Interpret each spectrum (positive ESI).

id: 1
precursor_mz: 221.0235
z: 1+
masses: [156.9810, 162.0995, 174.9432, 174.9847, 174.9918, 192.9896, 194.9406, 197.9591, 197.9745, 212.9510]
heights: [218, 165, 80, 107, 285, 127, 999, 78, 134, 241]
Likely inorganic or metal-containing ion. Estimated probability 0.80. The spectrum may be mixed. Elutes at 11.7 min. Collision energy 35.

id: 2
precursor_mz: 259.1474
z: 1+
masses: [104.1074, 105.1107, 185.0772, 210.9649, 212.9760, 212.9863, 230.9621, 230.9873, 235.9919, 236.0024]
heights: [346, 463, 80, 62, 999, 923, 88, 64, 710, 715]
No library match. No formula scored well. Small ions: 104.1074 C5H14NO+. Elutes at 11.8 min. Collision energy 35.

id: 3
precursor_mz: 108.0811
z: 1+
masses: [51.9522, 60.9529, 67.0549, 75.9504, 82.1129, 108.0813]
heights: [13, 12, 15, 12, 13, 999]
Ion formula probably C7H10N+. A better scan would help confirm this. Elutes at 11.1 min. Collision energy 35.

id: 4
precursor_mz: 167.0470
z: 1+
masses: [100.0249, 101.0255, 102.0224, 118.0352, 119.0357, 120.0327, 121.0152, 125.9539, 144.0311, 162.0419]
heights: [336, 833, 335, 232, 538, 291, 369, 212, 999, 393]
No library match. No formula scored well. Elutes at 11.4 min. Collision energy 35.

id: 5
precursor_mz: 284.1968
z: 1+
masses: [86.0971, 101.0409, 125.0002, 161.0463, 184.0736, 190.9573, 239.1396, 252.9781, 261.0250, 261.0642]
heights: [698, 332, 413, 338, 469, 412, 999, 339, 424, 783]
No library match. No formula scored well. Losses from the precursor: C2H7N to 239.1396. Small ions: 86.0971 C5H12N+. Elutes at 11.6 min. Collision energy 35.

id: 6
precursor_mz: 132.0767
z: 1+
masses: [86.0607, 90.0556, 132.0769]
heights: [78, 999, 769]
ann: [null, "C3H8NO2+", "C4H10N3O2+ (precursor)"]
Likely Creatine, CN(CC(=O)O)C(=N)N (C4H9N3O2, [M+H]+). Likely class: Carboxylic acids and derivatives. Estimated probability 0.87. Elutes at 11.5 min. Collision energy 35.
Ranked candidates for C4H9N3O2 [M+H]+: Creatine, CN(CC(=O)O)C(=N)N, p=87% | something else, p=13%

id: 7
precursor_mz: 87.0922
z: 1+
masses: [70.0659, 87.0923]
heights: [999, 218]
ann: ["C4H8N+", "C4H11N2+ (precursor)"]
C4H11N2+; most likely C4H10N2 as [M+H]+. No structure assigned. Estimated probability 0.85. Elutes at 11.3 min. Collision energy 35.
Ranked candidates for C4H10N2 [M+H]+: 2-methylprop-1-ene-1,1-diamine, CC(C)=C(N)N, p=11% | 1-imino-2-methylpropan-2-amine, CC(C)(N)C=N, p=4% | but-3-ene-1,1-diamine, C=CCC(N)N, p=4% | 2-(methylideneamino)propan-2-amine, C=NC(C)(C)N, p=4% | pyrrolidin-3-amine, NC1CCNC1, p=3% | something else, p=74%

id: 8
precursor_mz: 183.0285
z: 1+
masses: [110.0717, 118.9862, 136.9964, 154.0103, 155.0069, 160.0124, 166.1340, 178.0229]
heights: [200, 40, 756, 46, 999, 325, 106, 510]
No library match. No formula scored well. Elutes at 11.2 min. Collision energy 35.

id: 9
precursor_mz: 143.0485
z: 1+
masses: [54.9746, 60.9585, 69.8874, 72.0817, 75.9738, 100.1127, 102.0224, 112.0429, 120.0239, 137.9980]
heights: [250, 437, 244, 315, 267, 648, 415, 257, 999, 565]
Ion formula C2H11N2O3S+; adduct and structure open. This ion alone may not settle the call. Much of the strong signal is not assigned to this ion. Elutes at 11.7 min. Collision energy 35.

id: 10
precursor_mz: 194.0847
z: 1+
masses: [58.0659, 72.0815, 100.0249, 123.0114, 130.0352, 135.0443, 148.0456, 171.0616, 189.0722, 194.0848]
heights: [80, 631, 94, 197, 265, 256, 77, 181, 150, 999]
Ion formula probably C7H16NO3S+. A better scan would help confirm this. The spectrum may be mixed. Elutes at 11.3 min. Collision energy 35.

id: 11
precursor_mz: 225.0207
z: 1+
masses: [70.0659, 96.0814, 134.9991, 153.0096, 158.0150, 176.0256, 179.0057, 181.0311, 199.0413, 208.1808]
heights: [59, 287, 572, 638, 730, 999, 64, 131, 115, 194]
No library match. No formula scored well. Losses from the precursor: CO2 to 181.0311. Elutes at 11.2 min. Collision energy 35.

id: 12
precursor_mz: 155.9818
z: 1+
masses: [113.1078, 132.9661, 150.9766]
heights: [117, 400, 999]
Likely inorganic or metal-containing ion. Estimated probability 0.80. Elutes at 11.3 min. Collision energy 35.

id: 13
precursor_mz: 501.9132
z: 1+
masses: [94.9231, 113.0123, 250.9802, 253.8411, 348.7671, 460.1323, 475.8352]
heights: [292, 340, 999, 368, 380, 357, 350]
Likely inorganic or metal-containing ion. Estimated probability 0.65. Elutes at 11.7 min. Collision energy 35.

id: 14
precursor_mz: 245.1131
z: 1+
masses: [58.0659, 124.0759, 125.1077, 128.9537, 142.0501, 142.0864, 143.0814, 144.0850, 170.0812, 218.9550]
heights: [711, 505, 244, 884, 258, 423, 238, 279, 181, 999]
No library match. No formula scored well. Losses from the precursor: C2H5NO2 to 170.0812. Small ions: 142.0864 C7H12NO2+, 142.0501 C6H8NO3+, 125.1077 C7H13N2+, 124.0759 C7H10NO+. Elutes at 11.5 min. Collision energy 35.

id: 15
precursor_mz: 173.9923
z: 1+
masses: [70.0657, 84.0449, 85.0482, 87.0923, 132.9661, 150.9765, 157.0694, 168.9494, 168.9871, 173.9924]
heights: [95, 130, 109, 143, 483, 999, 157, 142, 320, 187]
Likely inorganic or metal-containing ion. Estimated probability 0.80. Elutes at 11.8 min. Collision energy 35.

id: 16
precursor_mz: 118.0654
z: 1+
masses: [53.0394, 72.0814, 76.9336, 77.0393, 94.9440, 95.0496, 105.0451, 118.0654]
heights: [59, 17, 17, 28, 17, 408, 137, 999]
Ion formula probably C8H8N+. Elutes at 11.6 min. Collision energy 35.

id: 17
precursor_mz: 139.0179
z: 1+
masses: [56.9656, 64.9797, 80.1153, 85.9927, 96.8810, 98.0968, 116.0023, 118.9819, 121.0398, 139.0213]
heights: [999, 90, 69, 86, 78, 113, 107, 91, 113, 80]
Likely calcium adduct ion: CaC4H7N2O+. A better scan would help confirm this. Estimated probability 0.91. Elutes at 11.4 min. Collision energy 35.

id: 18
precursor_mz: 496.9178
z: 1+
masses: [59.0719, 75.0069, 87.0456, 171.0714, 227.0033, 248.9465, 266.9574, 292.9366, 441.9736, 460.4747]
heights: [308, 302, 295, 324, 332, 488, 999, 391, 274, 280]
Likely inorganic or metal-containing ion. A better scan would help confirm this. Estimated probability 0.78. Elutes at 11.4 min. Collision energy 35.

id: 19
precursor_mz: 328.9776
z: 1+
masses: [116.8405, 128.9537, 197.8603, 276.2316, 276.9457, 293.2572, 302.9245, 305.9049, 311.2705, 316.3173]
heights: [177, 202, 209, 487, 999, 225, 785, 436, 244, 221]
Likely inorganic or metal-containing ion. Estimated probability 0.80. Elutes at 11.8 min. Collision energy 35.

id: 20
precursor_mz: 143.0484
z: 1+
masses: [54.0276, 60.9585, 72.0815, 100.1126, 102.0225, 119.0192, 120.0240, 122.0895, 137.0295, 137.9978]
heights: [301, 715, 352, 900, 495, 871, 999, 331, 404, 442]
Ion formula probably C2H11N2O3S+. This ion alone may not settle the call. Much of the strong signal is not assigned to this ion. Elutes at 11.1 min. Collision energy 35.

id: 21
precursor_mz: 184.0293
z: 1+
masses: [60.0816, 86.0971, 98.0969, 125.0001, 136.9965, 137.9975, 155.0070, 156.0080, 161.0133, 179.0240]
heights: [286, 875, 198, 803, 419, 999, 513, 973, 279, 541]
Likely iron adduct ion: FeC6H12N2O+. Estimated probability 0.80. The spectrum may be mixed. Elutes at 11.6 min. Collision energy 35.

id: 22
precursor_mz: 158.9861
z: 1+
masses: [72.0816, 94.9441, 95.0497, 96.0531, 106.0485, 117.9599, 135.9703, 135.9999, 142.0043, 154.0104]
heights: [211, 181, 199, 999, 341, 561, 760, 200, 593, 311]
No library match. No formula scored well. The spectrum may be mixed. Elutes at 11.7 min. Collision energy 35.

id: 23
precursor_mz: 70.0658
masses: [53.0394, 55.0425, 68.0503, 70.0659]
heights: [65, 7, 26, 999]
ann: ["C4H5+", null, null, "C4H8N+ (precursor)"]
Ion formula probably C4H8N+. Estimated probability 0.63. Elutes at 11.6 min. Collision energy 35.

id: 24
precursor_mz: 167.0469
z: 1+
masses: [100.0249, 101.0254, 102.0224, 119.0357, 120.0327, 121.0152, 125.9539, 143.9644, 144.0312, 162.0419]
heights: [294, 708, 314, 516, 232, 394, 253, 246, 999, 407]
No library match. No formula scored well. The spectrum may be mixed. Elutes at 11.0 min. Collision energy 35.

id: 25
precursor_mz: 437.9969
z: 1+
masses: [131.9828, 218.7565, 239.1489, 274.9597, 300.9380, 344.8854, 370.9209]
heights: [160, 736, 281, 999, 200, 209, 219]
Likely inorganic or metal-containing ion. Estimated probability 0.65. Elutes at 11.2 min. Collision energy 35.

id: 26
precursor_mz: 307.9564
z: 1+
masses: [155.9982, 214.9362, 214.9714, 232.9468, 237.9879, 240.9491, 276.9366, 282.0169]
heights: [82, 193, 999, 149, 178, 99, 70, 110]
Likely inorganic or metal-containing ion. Estimated probability 0.80. Elutes at 11.1 min. Collision energy 35.

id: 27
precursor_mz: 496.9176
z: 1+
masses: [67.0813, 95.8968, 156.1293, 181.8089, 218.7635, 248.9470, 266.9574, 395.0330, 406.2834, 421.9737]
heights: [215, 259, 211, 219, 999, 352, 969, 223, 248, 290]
Likely inorganic or metal-containing ion. Estimated probability 0.65. Elutes at 11.8 min. Collision energy 35.

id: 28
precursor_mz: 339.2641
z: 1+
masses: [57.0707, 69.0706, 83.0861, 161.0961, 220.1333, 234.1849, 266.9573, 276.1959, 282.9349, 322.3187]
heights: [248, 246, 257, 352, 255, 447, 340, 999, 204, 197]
Ion formula probably C19H35N2O3+. Elutes at 11.1 min. Collision energy 35.

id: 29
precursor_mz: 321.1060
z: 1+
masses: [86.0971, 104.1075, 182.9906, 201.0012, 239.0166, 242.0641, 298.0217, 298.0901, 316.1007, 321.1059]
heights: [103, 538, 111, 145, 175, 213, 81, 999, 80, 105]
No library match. No formula scored well. Small ions: 104.1075 C5H14NO+, 86.0971 C5H12N+. Elutes at 11.4 min. Collision energy 35.

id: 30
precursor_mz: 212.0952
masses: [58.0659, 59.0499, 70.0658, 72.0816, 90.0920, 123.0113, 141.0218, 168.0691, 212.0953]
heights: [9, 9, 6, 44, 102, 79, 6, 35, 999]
ann: ["C3H8N+", "C3H7O+", "C4H8N+", "C4H10N+", "C4H12NO+", "C3H7O3S+", "C3H9O4S+", "C5H14NO3S+", "C7H18NO4S+ (precursor)"]
Ion formula C7H18NO4S+; adduct and structure open. Likely class: Organic sulfonic acids and derivatives. Estimated probability 1.00. Elutes at 11.4 min. Collision energy 35.
Ranked candidates for C7H17NO4S [M+H]+: C[N+](C)(CCO)CCCS(=O)(=O)[O-], p=30% | something else, p=70%

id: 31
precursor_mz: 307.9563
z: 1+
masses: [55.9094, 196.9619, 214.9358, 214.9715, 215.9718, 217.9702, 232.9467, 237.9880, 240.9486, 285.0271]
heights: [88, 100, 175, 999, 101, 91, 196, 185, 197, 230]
Likely inorganic or metal-containing ion. Estimated probability 0.80. Elutes at 11.7 min. Collision energy 35.

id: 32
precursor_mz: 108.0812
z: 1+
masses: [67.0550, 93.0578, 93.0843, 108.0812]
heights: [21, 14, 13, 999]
ann: ["C5H7+", "C6H7N+•", null, "C7H10N+ (precursor)"]
Ion formula probably C7H10N+. Estimated probability 0.52. Elutes at 11.5 min. Collision energy 35.

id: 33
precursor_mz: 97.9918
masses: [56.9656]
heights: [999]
Likely inorganic or metal-containing ion. A better scan would help confirm this. Estimated probability 0.78. Elutes at 11.3 min. Collision energy 35.

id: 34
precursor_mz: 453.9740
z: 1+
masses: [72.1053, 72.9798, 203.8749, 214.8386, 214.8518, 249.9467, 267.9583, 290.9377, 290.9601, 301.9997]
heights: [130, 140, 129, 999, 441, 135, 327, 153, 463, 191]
Likely inorganic or metal-containing ion. Estimated probability 0.65. Elutes at 11.8 min. Collision energy 35.

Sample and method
Acquired on: Q Exactive
Study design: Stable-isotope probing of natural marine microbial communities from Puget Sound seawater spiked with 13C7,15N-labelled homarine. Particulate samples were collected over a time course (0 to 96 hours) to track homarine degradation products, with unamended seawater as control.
This injection: material: standard mix of compounds in water; run type: standard; method: HILIC positive mode DDA; sample source: Standards; chromatography: HILIC; SeQuant ZIC- pHILIC (150 x 2.1mm,5um)
Dataset: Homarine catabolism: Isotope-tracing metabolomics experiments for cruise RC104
